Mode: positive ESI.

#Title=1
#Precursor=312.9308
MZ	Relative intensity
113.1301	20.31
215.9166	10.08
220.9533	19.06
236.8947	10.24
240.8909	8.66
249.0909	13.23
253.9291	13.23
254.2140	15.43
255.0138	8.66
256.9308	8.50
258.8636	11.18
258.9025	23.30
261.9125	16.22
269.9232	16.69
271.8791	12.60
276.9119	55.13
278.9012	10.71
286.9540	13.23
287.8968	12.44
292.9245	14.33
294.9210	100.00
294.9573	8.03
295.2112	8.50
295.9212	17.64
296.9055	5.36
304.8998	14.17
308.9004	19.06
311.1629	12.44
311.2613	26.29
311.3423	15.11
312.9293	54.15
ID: Reads as inorganic or metal-containing ion. A better scan would help confirm this. (p = 0.74). Eluted at 1.6 min.

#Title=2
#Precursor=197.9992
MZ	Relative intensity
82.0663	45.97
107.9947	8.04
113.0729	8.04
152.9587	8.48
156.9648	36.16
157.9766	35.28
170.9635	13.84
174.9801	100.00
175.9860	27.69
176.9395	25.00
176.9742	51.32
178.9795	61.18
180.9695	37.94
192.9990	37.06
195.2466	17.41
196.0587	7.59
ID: Unknown. Eluted at 1.7 min.

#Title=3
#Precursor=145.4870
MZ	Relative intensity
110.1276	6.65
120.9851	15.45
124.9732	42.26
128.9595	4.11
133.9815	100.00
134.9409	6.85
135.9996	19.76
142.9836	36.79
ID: Reads as inorganic or metal-containing ion. (p = 0.80). Eluted at 1.6 min.

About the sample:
Organism: Homo sapiens
Acquired on: maXis
Sample: method: C18 reverse phase, ESI positive, maXis; material: facial skin swab; clinical group: healthy; extract: ethanol-water 1:1
Dataset: Shiseido skin samples
MassIVE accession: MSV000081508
